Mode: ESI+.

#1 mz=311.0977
[155.0166 | 3 / 210.0830 | 7 / 227.0510 | 4 / 239.0689 | 5 / 240.0706 | 4 / 257.0776 | 3 / 259.0675 | 12 / 264.0486 | 5 / 267.0747 | 3 / 271.0996 | 3 / 278.9463 | 4 / 279.0721 | 100 C14H10F3N2O+ loss of CH4O / 280.0771 | 18 / 311.1021 | 24]
-> [M+H]+ of C15H13F3N2O2; best candidate, uncertain: COC(=O)c1cccnc1Nc1cccc(C(F)(F)F)c1C. Retention time: 13.1 min.
Possible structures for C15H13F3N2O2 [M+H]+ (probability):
COC(=O)c1cccnc1Nc1cccc(C(F)(F)F)c1C (0.68)
something else (0.32)

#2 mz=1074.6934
[146.9756 | 3 / 184.0724 | 5 / 226.9423 | 3 / 236.2419 | 3 / 542.4600 | 4 / 542.4988 | 5 / 565.5063 | 3 / 566.5455 | 6 / 666.3893 | 3 / 666.4537 | 10 / 666.4911 | 11 / 667.4888 | 6 C35H71O11+ / 703.5835 | 3 / 725.5390 | 18 / 726.4802 | 4 / 726.5717 | 12 / 727.5469 | 4 / 737.6003 | 3 / 741.4669 | 3 / 800.4500 | 3 / 800.5266 | 6 C39H78NO15+ / 1074.6954 | 100]
-> [M+Na]+ of C54H101NO18; a weak lead is CCCCCCCCCCCCCCCCCCCCCC=CC(O)C(COC1OC(CO)C(OC2OC(CO)C(OC3OC(CO)C(O)C(O)C3O)C(O)C2O)C(O)C1O)NC(=O)CCCCCCCCC or something close to it. Class: Sphingolipids. This ion alone may not settle the call. Retention time: 8.7 min.

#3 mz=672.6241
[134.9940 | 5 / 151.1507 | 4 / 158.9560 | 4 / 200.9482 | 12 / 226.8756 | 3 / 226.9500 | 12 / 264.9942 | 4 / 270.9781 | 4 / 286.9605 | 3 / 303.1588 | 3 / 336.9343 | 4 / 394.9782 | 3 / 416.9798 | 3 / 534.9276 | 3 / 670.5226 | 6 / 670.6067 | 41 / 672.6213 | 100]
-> Reads as inorganic or metal-containing ion. A better scan would help confirm this. Retention time: 12.0 min.

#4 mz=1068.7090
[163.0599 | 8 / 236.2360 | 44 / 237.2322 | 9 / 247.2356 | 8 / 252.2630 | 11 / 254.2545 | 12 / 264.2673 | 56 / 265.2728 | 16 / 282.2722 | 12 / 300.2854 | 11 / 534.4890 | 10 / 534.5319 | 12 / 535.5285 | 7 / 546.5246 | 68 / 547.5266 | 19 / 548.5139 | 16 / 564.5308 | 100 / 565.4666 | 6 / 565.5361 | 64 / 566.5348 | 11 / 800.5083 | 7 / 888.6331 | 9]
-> Best ion formula, uncertain: C54H102NO19+. A better scan would help confirm this. Much of the strong signal is not assigned to this ion. Retention time: 8.6 min.

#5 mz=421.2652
[95.0863 | 15 C7H11+ / 98.9826 | 29 H4O4P+ / 107.0877 | 10 / 116.9821 | 7 / 145.1027 | 6 / 153.0542 | 16 C8H9O3+ / 154.9861 | 9 C6H4O3P+ / 155.0087 | 100 C3H8O5P+ / 156.0026 | 9 / 171.0626 | 7 / 185.0960 | 5 C13H13O+ / 221.0546 | 6 C8H14O5P+ / 227.1308 | 6 / 248.2475 | 6 / 255.0861 | 13 / 267.2435 | 10 / 309.1307 | 5 / 321.0864 | 7 / 321.1351 | 10 / 418.2832 | 5 / 419.2557 | 7 / 421.2623 | 27]
-> Best ion formula, uncertain: C21H42O6P+. A better scan would help confirm this. Retention time: 7.3 min.

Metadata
Source given for the study: animalia
Acquired on: maXis
Preparation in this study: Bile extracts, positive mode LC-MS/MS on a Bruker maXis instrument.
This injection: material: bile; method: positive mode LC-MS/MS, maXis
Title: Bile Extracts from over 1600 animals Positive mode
